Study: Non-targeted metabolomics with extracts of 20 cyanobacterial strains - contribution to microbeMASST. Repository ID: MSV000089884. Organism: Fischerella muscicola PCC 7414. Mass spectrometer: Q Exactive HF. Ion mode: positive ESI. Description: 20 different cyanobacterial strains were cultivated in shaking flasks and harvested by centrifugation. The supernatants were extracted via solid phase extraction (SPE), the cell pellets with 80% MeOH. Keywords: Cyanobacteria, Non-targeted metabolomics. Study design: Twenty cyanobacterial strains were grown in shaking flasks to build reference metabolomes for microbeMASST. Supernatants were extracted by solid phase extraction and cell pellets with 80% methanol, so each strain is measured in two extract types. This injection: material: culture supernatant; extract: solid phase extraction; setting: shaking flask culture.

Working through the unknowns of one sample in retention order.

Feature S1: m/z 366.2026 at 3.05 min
Intense (> 30 %): [86.097 [C5H12N+] / 120.081 [C8H10N+]]
Moderate (10–30 %): [217.160 [C15H21O+] / 233.165 [C14H21N2O+]]
Faint (≤ 10 %): [70.066 [C4H8N+] / 219.133 / 303.333]
Tentatively Phe-Leu-Ser, CC(C)CC(NC(=O)C(N)Cc1ccccc1)C(=O)NC(CO)C(=O)O or a related isomer (C18H27N3O5, [M+H]+).
Structure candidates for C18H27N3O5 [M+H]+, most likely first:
- Phe-Ile-Ser, CCC(C)C(NC(=O)C(N)Cc1ccccc1)C(=O)NC(CO)C(=O)O, p=0.17
- Phe-Leu-Ser, CC(C)CC(NC(=O)C(N)Cc1ccccc1)C(=O)NC(CO)C(=O)O, p=0.17
- Leu-Phe-Ser, CC(C)CC(N)C(=O)NC(Cc1ccccc1)C(=O)NC(CO)C(=O)O, p=0.03
- not listed, p=0.63

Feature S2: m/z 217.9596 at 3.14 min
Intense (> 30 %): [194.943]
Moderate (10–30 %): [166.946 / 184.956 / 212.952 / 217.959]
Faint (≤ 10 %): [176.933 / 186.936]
Reads as inorganic or metal-containing ion.

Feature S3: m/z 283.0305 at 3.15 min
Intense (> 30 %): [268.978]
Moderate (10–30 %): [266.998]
Reads as inorganic or metal-containing ion.

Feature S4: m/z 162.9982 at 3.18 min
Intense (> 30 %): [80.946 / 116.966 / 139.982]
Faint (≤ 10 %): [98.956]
Reads as inorganic or metal-containing ion.

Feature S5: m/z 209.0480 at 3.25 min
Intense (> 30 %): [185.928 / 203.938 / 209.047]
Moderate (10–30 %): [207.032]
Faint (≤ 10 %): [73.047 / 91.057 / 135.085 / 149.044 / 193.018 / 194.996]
Reads as inorganic or metal-containing ion.

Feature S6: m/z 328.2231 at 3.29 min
Intense (> 30 %): [70.066 [C4H8N+] / 215.139 [C10H19N2O3+]]
Moderate (10–30 %): [86.097 [C5H12N+] / 229.154 [C11H21N2O3+]]
Faint (≤ 10 %): [72.082 [C4H10N+] / 169.134 [C9H17N2O+] / 183.149 [C10H19N2O+]]
Tentatively CCC(C)C(NC(=O)C1CCCN1C(=O)C(N)C(C)C)C(=O)O or a related isomer (C16H29N3O4, [M+H]+).
Structure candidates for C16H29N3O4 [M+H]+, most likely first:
- Ile-Pro-Val, CCC(C)C(N)C(=O)N1CCCC1C(=O)NC(C(=O)O)C(C)C, p=0.28
- Leu-Pro-Val, CC(C)CC(N)C(=O)N1CCCC1C(=O)NC(C(=O)O)C(C)C, p=0.10
- CCC(C)C(NC(=O)C1CCCN1C(=O)C(N)C(C)C)C(=O)O, p=0.03
- not listed, p=0.59

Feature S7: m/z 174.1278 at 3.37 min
Intense (> 30 %): [174.128 [precursor]]
Moderate (10–30 %): [57.071 [C4H9+] / 89.964 / 132.081 [C9H10N+]]
Faint (≤ 10 %): [88.022 / 117.959 / 118.065 [C8H8N+] / 135.969 / 145.088 [C10H11N+•] / 159.105 [C11H13N+•]]
[M+H]+ of C12H15N; best candidate, uncertain: 2,2,4-Trimethyl-1,2-dihydroquinoline, CC1=CC(C)(C)Nc2ccccc21.
Structure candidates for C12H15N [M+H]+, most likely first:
- 2,2,4-Trimethyl-1,2-dihydroquinoline, CC1=CC(C)(C)Nc2ccccc21, p=0.60
- 3-tert-butyl-1H-indole, CC(C)(C)c1c[nH]c2ccccc12, p=0.06
- 2-tert-butyl-3H-indole, CC(C)(C)C1=Nc2ccccc2C1, p=0.04
- not listed, p=0.30

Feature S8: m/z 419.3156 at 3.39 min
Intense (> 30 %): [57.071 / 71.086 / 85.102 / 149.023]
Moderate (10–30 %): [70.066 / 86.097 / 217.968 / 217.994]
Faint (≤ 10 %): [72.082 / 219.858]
Fragments with one fitting formula: 149.023 C8H5O3+, 86.097 C5H12N+, 85.102 C6H13+, 71.086 C5H11+.

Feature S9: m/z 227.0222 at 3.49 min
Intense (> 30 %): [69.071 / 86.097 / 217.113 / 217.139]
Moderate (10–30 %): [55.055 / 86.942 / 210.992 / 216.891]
Reads as inorganic or metal-containing ion. A better scan would help confirm this.

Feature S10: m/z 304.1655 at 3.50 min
Intense (> 30 %): [144.081 [C10H10N+] / 159.092 [C10H11N2+] / 287.139 [C16H19N2O3+]]
Moderate (10–30 %): [72.081 [C4H10N+] / 130.065 [C9H8N+] / 132.081 [C9H10N+] / 170.060 [C11H8NO+]]
Faint (≤ 10 %): [70.066 [C4H8N+] / 116.071 [C5H10NO2+] / 217.237]
[M+H]+ of C16H21N3O3; probably tryptophylvaline, CC(C)C(NC(=O)C(N)Cc1c[nH]c2ccccc12)C(=O)O or a near isomer.
Structure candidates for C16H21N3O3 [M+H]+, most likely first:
- tryptophylvaline, CC(C)C(NC(=O)C(N)Cc1c[nH]c2ccccc12)C(=O)O, p=0.75
- not listed, p=0.25

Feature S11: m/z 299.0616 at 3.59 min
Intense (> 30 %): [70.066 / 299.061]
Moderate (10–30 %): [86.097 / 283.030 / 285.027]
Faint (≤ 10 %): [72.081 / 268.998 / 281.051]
Neutral losses: H2O to 281.051. Fragments with one fitting formula: 86.097 C5H12N+, 70.066 C4H8N+.

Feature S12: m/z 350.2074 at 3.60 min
Intense (> 30 %): [86.097 [C5H12N+] / 120.081 [C8H10N+]]
Moderate (10–30 %): [70.066 [C4H8N+] / 233.165 [C14H21N2O+] / 237.086]
Faint (≤ 10 %): [69.070 [C5H9+] / 72.081 [C4H10N+] / 136.076 [C8H10NO+] / 192.066 [C10H10NO3+] / 203.138]
Tentatively Phe-Ile-Ala, CCC(C)C(NC(=O)C(N)Cc1ccccc1)C(=O)NC(C)C(=O)O or a related isomer (C18H27N3O4, [M+H]+).
Structure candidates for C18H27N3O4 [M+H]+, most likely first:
- Phe-Ile-Ala, CCC(C)C(NC(=O)C(N)Cc1ccccc1)C(=O)NC(C)C(=O)O, p=0.06
- Leu-Phe-Ala, CC(C)CC(N)C(=O)NC(Cc1ccccc1)C(=O)NC(C)C(=O)O, p=0.06
- Ile-Phe-Ala, CCC(C)C(N)C(=O)NC(Cc1ccccc1)C(=O)NC(C)C(=O)O, p=0.04
- Phe-Ala-Ile, CCC(C)C(NC(=O)C(C)NC(=O)C(N)Cc1ccccc1)C(=O)O, p=0.03
- not listed, p=0.81

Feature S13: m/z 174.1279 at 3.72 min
Intense (> 30 %): [174.128 [precursor]]
Moderate (10–30 %): [57.071 [C4H9+] / 89.964 / 132.081 [C9H10N+]]
Faint (≤ 10 %): [117.958 / 118.066 [C8H8N+] / 118.968 / 135.969 / 145.089 [C10H11N+•] / 159.104 [C11H13N+•]]
[M+H]+ of C12H15N; best candidate, uncertain: 2,2,4-Trimethyl-1,2-dihydroquinoline, CC1=CC(C)(C)Nc2ccccc21.
Structure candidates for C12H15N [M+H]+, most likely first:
- 2,2,4-Trimethyl-1,2-dihydroquinoline, CC1=CC(C)(C)Nc2ccccc21, p=0.60
- 3-tert-butyl-1H-indole, CC(C)(C)c1c[nH]c2ccccc12, p=0.06
- 2-tert-butyl-3H-indole, CC(C)(C)C1=Nc2ccccc2C1, p=0.04
- not listed, p=0.30

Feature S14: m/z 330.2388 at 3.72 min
Intense (> 30 %): [72.081 [C4H10N+] / 86.097 [C5H12N+] / 185.165 [C10H21N2O+]]
Moderate (10–30 %): [136.076 [C8H10NO+] / 137.079 / 171.149 [C9H19N2O+]]
Faint (≤ 10 %): [70.066 [C4H8N+] / 120.081 [C8H10N+] / 213.160 [C11H21N2O2+] / 219.246]
Tentatively Val-Val-Ile, CCC(C)C(NC(=O)C(NC(=O)C(N)C(C)C)C(C)C)C(=O)O or a related isomer (C16H31N3O4, [M+H]+).
Structure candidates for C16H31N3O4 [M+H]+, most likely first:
- Val-Val-Ile, CCC(C)C(NC(=O)C(NC(=O)C(N)C(C)C)C(C)C)C(=O)O, p=0.21
- Val-Ile-Val, CCC(C)C(NC(=O)C(N)C(C)C)C(=O)NC(C(=O)O)C(C)C, p=0.13
- not listed, p=0.66

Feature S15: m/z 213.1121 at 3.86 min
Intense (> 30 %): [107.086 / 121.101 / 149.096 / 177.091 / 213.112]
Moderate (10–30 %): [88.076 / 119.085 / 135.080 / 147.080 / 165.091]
Neutral losses: 2 H2O to 177.091, CH2O2 + H2O to 149.096. Fragments with one fitting formula: 149.096 C10H13O+, 147.080 C10H11O+, 121.101 C9H13+, 107.086 C8H11+, 88.076 C4H10NO+.
